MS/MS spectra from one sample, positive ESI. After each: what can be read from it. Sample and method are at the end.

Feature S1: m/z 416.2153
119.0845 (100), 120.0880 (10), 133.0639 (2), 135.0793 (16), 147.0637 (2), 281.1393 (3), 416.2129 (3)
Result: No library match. Ranked ion formulas (unconfirmed): C22H30N3O5+ 0.13. Low-mass fragments fit 119.0845 C9H11+. Observed at 5.3 min.

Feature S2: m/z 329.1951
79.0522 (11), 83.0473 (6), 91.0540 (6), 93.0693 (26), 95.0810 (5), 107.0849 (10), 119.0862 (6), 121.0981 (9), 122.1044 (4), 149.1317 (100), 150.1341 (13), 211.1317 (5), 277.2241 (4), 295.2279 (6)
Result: Likely formula C17H28O6 ([M+H]+, ion C17H29O6+). This scan alone may not settle the call. Observed at 5.3 min.
Peaks: m/z 83.0473 C5H7O+; m/z 91.0540 C7H7+; m/z 93.0693 C7H9+; m/z 107.0849 C8H11+; m/z 149.1317 C11H17+; m/z 211.1317 C12H19O3+

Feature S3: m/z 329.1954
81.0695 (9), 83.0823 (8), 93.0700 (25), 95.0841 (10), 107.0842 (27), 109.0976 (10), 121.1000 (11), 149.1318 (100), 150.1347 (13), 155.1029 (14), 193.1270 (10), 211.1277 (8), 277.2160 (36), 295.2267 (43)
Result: Likely formula C17H28O6 ([M+H]+, ion C17H29O6+). This scan alone may not settle the call. Observed at 5.3 min.
Peaks: m/z 81.0695 C6H9+; m/z 93.0700 C7H9+; m/z 95.0841 C7H11+; m/z 107.0842 C8H11+; m/z 121.1000 C9H13+; m/z 149.1318 C11H17+

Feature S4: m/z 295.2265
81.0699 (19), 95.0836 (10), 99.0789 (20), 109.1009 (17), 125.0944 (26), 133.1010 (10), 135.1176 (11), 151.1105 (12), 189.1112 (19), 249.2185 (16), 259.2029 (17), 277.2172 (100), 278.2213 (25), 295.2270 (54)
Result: Composition C18H31O3+; not identified further. Observed at 5.3 min.

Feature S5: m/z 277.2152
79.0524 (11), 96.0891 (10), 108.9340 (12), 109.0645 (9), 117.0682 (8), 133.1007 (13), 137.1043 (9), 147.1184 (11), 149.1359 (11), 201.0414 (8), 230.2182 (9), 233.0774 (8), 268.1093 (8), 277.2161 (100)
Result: Tentative composition C18H29O2+. Observed at 5.3 min.

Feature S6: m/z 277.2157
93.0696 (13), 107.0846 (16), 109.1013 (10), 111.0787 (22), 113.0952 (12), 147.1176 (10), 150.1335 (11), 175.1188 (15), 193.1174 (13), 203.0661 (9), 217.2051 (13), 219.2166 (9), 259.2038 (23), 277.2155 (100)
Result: Composition C18H29O2+; not identified further. Observed at 5.4 min.

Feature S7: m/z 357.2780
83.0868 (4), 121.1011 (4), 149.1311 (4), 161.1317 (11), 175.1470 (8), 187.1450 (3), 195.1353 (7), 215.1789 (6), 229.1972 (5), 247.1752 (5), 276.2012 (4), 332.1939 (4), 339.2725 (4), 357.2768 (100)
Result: Composition C24H37O2+; not identified further. Observed at 5.4 min.

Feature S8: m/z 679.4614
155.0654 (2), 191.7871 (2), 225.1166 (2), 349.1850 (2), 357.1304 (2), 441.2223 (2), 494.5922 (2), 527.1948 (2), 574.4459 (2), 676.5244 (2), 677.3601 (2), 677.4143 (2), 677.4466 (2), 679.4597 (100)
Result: Tentative composition C33H68NaO12+. This ion alone may not settle the call. Observed at 5.4 min.

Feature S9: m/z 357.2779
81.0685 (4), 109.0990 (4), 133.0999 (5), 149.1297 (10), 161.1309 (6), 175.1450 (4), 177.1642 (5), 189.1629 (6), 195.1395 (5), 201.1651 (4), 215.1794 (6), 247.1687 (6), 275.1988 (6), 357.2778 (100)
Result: Tentative composition C24H37O2+. Observed at 5.4 min.

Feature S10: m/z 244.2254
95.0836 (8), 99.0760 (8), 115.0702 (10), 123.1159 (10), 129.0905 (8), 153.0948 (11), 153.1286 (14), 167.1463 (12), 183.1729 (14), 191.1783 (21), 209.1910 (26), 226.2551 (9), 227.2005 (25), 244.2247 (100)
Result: Tentative composition C14H30NO2+. Observed at 5.4 min.

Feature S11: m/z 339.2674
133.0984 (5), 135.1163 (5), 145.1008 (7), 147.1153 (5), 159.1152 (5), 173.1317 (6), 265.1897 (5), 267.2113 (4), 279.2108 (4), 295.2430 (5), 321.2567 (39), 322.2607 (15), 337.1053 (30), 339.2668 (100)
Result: Tentative composition C24H35O+. Observed at 5.5 min.
Peaks: m/z 135.1163 C10H15+; m/z 145.1008 C11H13+; m/z 147.1153 C11H15+; m/z 159.1152 C12H15+; m/z 173.1317 C13H17+; m/z 267.2113 C20H27+ (C4H8O lost); m/z 279.2108 C21H27+ (C3H8O lost); m/z 321.2567 C24H33+ (H2O lost); m/z 339.2668 C24H35O+ precursor

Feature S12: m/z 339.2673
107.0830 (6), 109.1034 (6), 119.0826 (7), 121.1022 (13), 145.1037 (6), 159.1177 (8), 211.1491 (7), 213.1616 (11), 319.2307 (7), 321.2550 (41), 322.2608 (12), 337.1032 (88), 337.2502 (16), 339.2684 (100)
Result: Tentative composition C24H35O+. Observed at 5.5 min.

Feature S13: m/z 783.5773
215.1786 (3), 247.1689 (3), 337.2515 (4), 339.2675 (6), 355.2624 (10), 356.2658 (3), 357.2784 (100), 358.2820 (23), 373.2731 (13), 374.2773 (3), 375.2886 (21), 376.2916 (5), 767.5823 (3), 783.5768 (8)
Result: [M+H]+ of C48H78O8; a weak lead is CC(CCC(=O)O)C1CCC2C3C(O)CC4CC(OC(=O)CCC(C)C5CCC6C7C(O)CC8CC(O)CCC8(C)C7CC(O)C56C)CCC4(C)C3CCC12C or something close to it. Observed at 5.5 min.
Ranked candidates for C48H78O8 [M+H]+: CC(CCC(=O)O)C1CCC2C3C(O)CC4CC(OC(=O)CCC(C)C5CCC6C7C(O)CC8CC(O)CCC8(C)C7CC(O)C56C)CCC4(C)C3CCC12C (0.38); CC(CCC(=O)OC1CCC2(C)C(C1)CC(O)C1C2CC(O)C2(C)C(C(C)CCC(=O)O)CCC12)C1CCC2C3CCC4CC(O)CCC4(C)C3CC(O)C12C (0.10); CC(CCC(=O)OC1CCC2(C)C(C1)CC(O)C1C2CC(O)C2(C)C(C(C)CCC(=O)O)CCC12)C1CCC2C3C(O)CC4CC(O)CCC4(C)C3CCC12C (0.07); none of these (0.45)
Peaks: m/z 339.2675 C24H35O+; m/z 355.2624 C24H35O2+; m/z 357.2784 C24H37O2+; m/z 373.2731 C24H37O3+; m/z 375.2886 C24H39O3+; m/z 783.5768 C48H79O8+ precursor

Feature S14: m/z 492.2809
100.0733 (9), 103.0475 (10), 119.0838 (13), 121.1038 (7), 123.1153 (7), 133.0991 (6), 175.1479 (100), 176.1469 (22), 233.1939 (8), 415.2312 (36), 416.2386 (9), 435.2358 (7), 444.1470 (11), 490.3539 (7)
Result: Likely formula C23H38O10 ([M+NH4]+, ion C23H42NO10+). This scan alone may not settle the call. Observed at 5.5 min.
Peaks: m/z 119.0838 C9H11+; m/z 123.1153 C9H15+; m/z 133.0991 C10H13+; m/z 175.1479 C13H19+; m/z 415.2312 C21H35O8+ (C2H7NO2 lost)

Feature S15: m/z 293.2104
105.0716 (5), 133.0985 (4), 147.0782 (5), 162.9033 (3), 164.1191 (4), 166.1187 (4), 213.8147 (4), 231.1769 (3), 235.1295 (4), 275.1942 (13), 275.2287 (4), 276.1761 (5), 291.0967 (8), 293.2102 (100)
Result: Composition C18H29O3+; not identified further. This scan alone may not settle the call. Observed at 5.5 min.

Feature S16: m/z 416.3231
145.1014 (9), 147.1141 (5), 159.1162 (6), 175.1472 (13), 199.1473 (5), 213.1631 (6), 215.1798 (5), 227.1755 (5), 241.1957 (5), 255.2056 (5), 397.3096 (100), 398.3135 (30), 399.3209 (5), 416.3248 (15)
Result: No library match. Ranked ion formulas (unconfirmed): C25H42N3O2+ 0.64. Top candidate: [M+H]+ of C25H41N3O2. Assuming C25H42N3O2+: assigned ions: 255.2056 C14H27N2O2+, 227.1755 C12H23N2O2+, 215.1798 C16H23+, 213.1631 C16H21+, 199.1473 C15H19+, 175.1472 C13H19+, 159.1162 C12H15+, 145.1014 C11H13+. Observed at 5.5 min.

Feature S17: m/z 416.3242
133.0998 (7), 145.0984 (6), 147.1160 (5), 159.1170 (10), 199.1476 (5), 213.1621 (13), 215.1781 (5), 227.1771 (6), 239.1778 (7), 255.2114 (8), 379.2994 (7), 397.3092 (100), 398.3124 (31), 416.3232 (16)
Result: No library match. Ranked ion formulas (unconfirmed): C25H42N3O2+ 0.32. Low-mass fragments fit 159.1170 C12H15+, 147.1160 C11H15+. Observed at 5.6 min.

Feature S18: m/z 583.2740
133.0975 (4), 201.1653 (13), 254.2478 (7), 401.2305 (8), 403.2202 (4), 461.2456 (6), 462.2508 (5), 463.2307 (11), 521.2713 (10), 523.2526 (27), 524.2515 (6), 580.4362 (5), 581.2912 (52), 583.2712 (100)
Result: Tentative composition C27H44NaO12+. This scan alone may not settle the call. Observed at 5.6 min.

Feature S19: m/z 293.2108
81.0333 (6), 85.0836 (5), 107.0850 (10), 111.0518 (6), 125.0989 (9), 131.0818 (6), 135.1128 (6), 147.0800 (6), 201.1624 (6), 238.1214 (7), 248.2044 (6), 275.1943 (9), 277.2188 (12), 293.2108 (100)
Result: Tentative composition C18H29O3+. Observed at 5.6 min.

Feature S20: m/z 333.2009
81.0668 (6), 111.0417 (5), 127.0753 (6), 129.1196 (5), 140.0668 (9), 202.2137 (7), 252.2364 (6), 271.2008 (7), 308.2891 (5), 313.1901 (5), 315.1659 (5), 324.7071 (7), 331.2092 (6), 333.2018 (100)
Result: Tentative composition C18H30NaO4+. This ion alone may not settle the call. Observed at 5.6 min.

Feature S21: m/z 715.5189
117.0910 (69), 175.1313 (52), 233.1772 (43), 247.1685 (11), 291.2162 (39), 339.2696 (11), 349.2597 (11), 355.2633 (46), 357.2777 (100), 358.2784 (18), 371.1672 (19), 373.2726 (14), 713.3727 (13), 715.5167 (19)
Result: Tentative composition C36H75O13+. Observed at 5.6 min.
Ranked candidates for C36H74O13 [M+H]+: PPG (12), CC(O)COC(C)COC(C)COC(C)COC(C)COC(C)COC(C)COC(C)COC(C)COC(C)COC(C)COC(C)CO (0.30); OCCCOCCCOCCCOCCCOCCCOCCCOCCCOCCCOCCCOCCCOCCCOCCCO (0.15); COCCOCCCOCCCOCCCOCCCOCCCOCCCOCCCOCCCOCCCOCCCOCCCO (0.09); none of these (0.46)
Peaks: m/z 117.0910 C6H13O2+; m/z 175.1313 C9H19O3+; m/z 247.1685 C16H23O2+; m/z 291.2162 C15H31O5+; m/z 355.2633 C24H35O2+; m/z 357.2777 C24H37O2+; m/z 371.1672 C18H27O8+; m/z 373.2726 C24H37O3+; m/z 715.5167 C36H75O13+ precursor

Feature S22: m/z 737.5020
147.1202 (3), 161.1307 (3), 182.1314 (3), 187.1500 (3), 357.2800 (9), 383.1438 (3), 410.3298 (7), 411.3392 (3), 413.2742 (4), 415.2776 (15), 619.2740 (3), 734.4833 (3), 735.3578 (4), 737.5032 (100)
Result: Tentative composition C36H74NaO13+. This ion alone may not settle the call. Observed at 5.6 min.

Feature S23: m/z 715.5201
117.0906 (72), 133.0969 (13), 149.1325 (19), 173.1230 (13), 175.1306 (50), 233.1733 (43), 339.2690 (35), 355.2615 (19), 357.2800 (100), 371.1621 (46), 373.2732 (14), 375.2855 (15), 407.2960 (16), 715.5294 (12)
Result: Tentative composition C36H75O13+. Observed at 5.6 min.
Ranked candidates for C36H74O13 [M+H]+: PPG (12), CC(O)COC(C)COC(C)COC(C)COC(C)COC(C)COC(C)COC(C)COC(C)COC(C)COC(C)COC(C)CO (0.45); OCCCOCCCOCCCOCCCOCCCOCCCOCCCOCCCOCCCOCCCOCCCOCCCO (0.11); COCCOCCCOCCCOCCCOCCCOCCCOCCCOCCCOCCCOCCCOCCCOCCCO (0.10); none of these (0.34)
Peaks: m/z 117.0906 C6H13O2+; m/z 149.1325 C11H17+; m/z 175.1306 C9H19O3+; m/z 233.1733 C12H25O4+; m/z 339.2690 C24H35O+; m/z 355.2615 C24H35O2+; m/z 373.2732 C24H37O3+; m/z 375.2855 C24H39O3+; m/z 407.2960 C21H43O7+

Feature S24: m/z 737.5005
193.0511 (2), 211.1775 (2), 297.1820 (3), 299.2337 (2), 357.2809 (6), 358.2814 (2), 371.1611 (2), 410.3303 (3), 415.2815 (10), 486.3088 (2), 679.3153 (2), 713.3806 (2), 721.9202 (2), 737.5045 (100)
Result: Tentative composition C36H74NaO13+. This ion alone may not settle the call. Observed at 5.6 min.

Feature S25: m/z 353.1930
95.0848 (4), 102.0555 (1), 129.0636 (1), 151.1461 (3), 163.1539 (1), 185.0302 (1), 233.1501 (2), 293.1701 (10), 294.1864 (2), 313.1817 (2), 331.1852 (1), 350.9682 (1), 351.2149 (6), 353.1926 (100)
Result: Tentative composition C17H30NaO6+. Observed at 5.6 min.
Peaks: m/z 95.0848 C7H11+; m/z 233.1501 C13H22NaO2+; m/z 293.1701 C15H26NaO4+ (C2H4O2 lost); m/z 353.1926 C17H30NaO6+ precursor

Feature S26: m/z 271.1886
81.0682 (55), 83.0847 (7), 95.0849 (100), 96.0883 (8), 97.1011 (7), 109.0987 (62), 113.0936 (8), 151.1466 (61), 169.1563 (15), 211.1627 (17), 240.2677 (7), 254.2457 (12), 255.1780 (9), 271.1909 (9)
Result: Likely formula C15H26O4 ([M+H]+, ion C15H27O4+). This scan alone may not settle the call. Observed at 5.6 min.
Peaks: m/z 81.0682 C6H9+; m/z 83.0847 C6H11+; m/z 95.0849 C7H11+; m/z 97.1011 C7H13+; m/z 151.1466 C11H19+; m/z 169.1563 C11H21O+; m/z 271.1909 C15H27O4+ precursor

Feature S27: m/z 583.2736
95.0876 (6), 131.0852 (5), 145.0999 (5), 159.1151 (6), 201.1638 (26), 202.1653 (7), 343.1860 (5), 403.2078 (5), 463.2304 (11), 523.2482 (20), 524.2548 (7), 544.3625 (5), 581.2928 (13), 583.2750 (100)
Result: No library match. No confident formula. Neutral losses: C2H4O2 to 523.2482, C6H12O6 to 403.2078. Low-mass fragments fit 131.0852 C10H11+. Observed at 5.6 min.

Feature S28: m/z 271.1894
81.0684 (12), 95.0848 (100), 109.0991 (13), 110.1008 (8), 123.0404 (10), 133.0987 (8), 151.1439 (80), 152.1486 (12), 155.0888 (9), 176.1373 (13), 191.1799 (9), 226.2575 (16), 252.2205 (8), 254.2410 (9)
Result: Tentative composition C15H27O4+. Observed at 5.6 min.

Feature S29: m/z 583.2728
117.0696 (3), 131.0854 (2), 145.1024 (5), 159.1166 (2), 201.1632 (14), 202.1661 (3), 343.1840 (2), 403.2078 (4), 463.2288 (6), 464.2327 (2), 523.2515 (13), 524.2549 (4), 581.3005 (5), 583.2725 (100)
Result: Tentative composition C27H44NaO12+. This scan alone may not settle the call. Observed at 5.7 min.
Peaks: m/z 117.0696 C9H9+; m/z 131.0854 C10H11+; m/z 159.1166 C12H15+; m/z 201.1632 C15H21+; m/z 343.1840 C19H28NaO4+; m/z 403.2078 C21H32NaO6+; m/z 583.2725 C27H44NaO12+ precursor

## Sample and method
Organism: Homo sapiens
Mass spectrometer: maXis
Study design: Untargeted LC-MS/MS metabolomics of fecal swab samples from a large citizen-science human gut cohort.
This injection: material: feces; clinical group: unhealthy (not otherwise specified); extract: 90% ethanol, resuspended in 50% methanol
Study: AmericanGut3K dataset
